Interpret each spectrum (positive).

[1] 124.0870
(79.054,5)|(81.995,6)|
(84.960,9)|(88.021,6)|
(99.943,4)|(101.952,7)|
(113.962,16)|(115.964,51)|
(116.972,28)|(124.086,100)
Reads as inorganic or metal-containing ion. Eluted at 14.8 min.

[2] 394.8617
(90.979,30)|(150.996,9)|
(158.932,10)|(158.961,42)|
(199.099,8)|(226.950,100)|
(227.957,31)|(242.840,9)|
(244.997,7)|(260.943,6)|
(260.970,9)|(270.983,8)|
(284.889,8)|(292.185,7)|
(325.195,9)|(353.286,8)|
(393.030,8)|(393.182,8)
Reads as inorganic or metal-containing ion. This scan alone may not settle the call. Eluted at 13.5 min.

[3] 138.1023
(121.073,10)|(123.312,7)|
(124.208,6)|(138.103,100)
Best ion formula, uncertain: C7H12N3+. This scan alone may not settle the call. Eluted at 14.5 min.

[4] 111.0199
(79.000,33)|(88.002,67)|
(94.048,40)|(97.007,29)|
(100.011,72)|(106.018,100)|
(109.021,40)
Best ion formula, uncertain: C2H8O3P+. This scan alone may not settle the call. Eluted at 13.2 min.

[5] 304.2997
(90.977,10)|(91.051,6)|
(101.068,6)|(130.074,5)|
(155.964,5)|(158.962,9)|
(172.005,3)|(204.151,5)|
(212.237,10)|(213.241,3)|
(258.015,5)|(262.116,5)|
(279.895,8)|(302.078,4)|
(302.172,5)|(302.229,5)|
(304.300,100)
Best ion formula, uncertain: C21H38N+. Eluted at 14.4 min.

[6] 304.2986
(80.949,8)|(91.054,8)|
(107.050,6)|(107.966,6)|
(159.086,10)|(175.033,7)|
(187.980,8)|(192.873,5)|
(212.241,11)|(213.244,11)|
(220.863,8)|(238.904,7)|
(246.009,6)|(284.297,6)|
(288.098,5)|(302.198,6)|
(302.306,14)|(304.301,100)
Composition C21H38N+; not identified further. This scan alone may not settle the call. Eluted at 13.5 min.

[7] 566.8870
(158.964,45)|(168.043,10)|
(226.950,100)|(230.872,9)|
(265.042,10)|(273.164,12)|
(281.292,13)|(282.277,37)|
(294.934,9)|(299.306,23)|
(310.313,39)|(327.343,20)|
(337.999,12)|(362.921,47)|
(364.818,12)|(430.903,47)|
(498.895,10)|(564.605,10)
Reads as inorganic or metal-containing ion. This scan alone may not settle the call. Eluted at 14.5 min.

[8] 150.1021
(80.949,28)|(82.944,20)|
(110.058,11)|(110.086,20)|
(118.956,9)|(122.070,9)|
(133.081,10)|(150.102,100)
Best ion formula, uncertain: C8H12N3+. This scan alone may not settle the call. Eluted at 14.6 min.

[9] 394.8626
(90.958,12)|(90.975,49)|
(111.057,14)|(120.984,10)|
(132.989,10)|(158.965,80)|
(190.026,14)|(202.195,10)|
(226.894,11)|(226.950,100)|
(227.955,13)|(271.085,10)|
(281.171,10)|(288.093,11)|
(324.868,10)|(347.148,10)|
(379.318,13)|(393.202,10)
Reads as inorganic or metal-containing ion. This scan alone may not settle the call. Eluted at 14.4 min.

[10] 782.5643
(146.981,26) "C2H5NaO4P+"|(184.074,43)|
(577.512,7)|(578.520,10)|
(599.497,17)|(600.492,8)|
(640.577,6)|(723.493,20) "C39H73NaO8P+"|
(724.501,7)|(746.212,7)|
(767.504,6)|(767.973,5)|
(779.130,9)|(779.333,8)|
(779.501,13)|(780.009,11)|
(780.551,9)|(782.569,100) "C42H82NNaO8P+ (precursor)"
Best ion formula, uncertain: C42H82NNaO8P+. Likely class: Glycerophospholipids. Eluted at 14.0 min.

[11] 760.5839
(86.096,2)|(97.063,2)|
(101.073,6)|(125.002,2)|
(146.982,2)|(158.962,2)|
(184.073,100) "C5H15NO4P+"|(216.920,2)|
(399.060,3)|(437.208,3)|
(466.821,2)|(556.757,2)|
(565.040,2)|(697.470,2)|
(744.101,2)|(756.562,2)|
(757.567,4)|(760.583,40) "C42H83NO8P+ (precursor)"
C42H83NO8P+; most likely C42H82NO8P as [M+H]+. No structure assigned. This scan alone may not settle the call. Eluted at 14.5 min.

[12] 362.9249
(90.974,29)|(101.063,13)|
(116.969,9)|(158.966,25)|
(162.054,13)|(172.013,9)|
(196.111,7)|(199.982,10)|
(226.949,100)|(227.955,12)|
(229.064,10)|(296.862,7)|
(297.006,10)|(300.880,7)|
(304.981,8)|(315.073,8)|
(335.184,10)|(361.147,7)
Reads as inorganic or metal-containing ion. Eluted at 13.2 min.

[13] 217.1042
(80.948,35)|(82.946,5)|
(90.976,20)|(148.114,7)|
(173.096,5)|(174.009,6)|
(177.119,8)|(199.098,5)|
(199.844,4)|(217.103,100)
Reads as inorganic or metal-containing ion. Eluted at 14.4 min.

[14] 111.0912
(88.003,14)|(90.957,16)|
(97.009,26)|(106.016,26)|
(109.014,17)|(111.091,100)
Best ion formula, uncertain: C6H11N2+. Eluted at 14.1 min.

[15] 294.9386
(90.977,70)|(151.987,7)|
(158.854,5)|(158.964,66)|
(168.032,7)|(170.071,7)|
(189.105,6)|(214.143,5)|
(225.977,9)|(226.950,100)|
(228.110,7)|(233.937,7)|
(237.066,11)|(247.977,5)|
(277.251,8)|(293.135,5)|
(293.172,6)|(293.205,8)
Reads as salt cluster ion (C4O4F6Na3+). Eluted at 13.4 min.

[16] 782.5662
(146.983,19)|(184.073,38)|
(185.077,5)|(224.040,3)|
(226.957,3)|(307.283,4)|
(389.305,6)|(577.531,5)|
(578.523,7)|(599.500,13)|
(603.539,3)|(639.587,5)|
(722.574,5)|(723.497,15) "C39H73NaO8P+"|
(724.500,8)|(779.537,5)|
(780.593,10)|(782.567,100) "C42H82NNaO8P+ (precursor)"
Best ion formula, uncertain: C42H82NNaO8P+. Likely class: Glycerophospholipids. Eluted at 14.6 min.

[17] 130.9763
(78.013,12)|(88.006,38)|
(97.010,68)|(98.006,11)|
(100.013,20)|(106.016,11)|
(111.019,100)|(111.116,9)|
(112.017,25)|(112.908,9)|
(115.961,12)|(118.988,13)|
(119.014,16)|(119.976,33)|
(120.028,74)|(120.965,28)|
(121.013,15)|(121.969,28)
No confident formula. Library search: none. Eluted at 14.8 min.

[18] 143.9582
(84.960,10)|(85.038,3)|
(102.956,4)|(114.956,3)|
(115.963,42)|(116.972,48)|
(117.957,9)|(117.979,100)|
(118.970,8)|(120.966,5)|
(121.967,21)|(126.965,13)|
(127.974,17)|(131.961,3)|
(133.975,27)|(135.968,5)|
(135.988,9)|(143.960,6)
Reads as inorganic or metal-containing ion. Eluted at 14.8 min.

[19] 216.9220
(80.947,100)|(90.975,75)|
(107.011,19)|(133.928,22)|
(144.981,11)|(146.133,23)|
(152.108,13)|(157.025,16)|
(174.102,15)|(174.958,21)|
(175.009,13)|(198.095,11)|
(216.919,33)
Reads as salt cluster ion (C2H2O4ClNa4+). This scan alone may not settle the call. Eluted at 14.3 min.

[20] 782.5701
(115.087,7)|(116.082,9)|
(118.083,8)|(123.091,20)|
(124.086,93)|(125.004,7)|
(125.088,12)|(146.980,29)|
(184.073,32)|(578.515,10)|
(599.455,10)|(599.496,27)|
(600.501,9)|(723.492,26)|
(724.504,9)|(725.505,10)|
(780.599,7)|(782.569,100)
Best ion formula, uncertain: C44H81NO8P+. Eluted at 13.3 min.

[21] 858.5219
(120.967,7) "C2H2O4P+"|(168.005,9)|
(207.997,42) "C3H8NNaO6P+"|(226.952,16)|
(283.018,100) "C6H13NaO9P+"|(284.017,11)|
(465.229,14)|(575.507,10)|
(576.491,7)|(651.507,7)|
(651.537,7)|(673.515,10)|
(675.536,9)|(769.473,13)|
(790.527,11)|(791.540,10)|
(856.509,39)|(858.522,47) "C46H78NNaO10P+ (precursor)"
Tentatively the lipid PS 40:6 (C46H78NO10P, [M+Na]+). This scan alone may not settle the call. Eluted at 14.6 min.

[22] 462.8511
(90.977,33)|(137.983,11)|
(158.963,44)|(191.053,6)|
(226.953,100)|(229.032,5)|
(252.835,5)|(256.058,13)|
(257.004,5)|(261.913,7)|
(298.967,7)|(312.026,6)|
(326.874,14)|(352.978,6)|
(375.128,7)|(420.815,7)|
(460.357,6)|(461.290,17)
Reads as inorganic or metal-containing ion. Eluted at 14.3 min.

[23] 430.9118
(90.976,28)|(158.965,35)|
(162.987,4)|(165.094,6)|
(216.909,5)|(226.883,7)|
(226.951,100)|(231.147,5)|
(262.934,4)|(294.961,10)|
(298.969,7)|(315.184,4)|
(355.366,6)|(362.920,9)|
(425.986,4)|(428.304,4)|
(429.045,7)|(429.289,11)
Reads as inorganic or metal-containing ion. Eluted at 14.2 min.

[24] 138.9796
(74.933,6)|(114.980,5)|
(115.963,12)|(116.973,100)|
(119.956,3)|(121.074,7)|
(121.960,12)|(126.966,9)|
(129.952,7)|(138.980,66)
Reads as inorganic or metal-containing ion. Eluted at 14.8 min.

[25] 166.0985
(83.057,3)|(84.044,5) "C4H6NO+"|
(97.072,5)|(112.086,5) "C5H10N3+"|
(124.087,49) "C6H10N3+"|(125.084,5)|
(125.916,3)|(134.141,5)|
(137.106,3)|(139.098,5)|
(146.951,4)|(148.089,12)|
(150.090,5)|(166.097,100) "C8H12N3O+ (precursor)"
Best ion formula, uncertain: C8H12N3O+. This scan alone may not settle the call. Eluted at 14.4 min.
Structure candidates for C8H11N3O [M+H]+, most likely first: 0.06 N-(2,5-dimethylpyrimidin-4-yl)acetamide, CC(=O)Nc1nc(C)ncc1C (in silico) | 0.03 CC(=O)Nc1cnc(C)nc1C (in silico) | 0.03 CC(=O)Nc1nc(C)cnc1C (in silico) | 0.88 not listed

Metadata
Mass spectrometer: maXis
Run type: blank
Data set: CalTech murine model autism study
Repository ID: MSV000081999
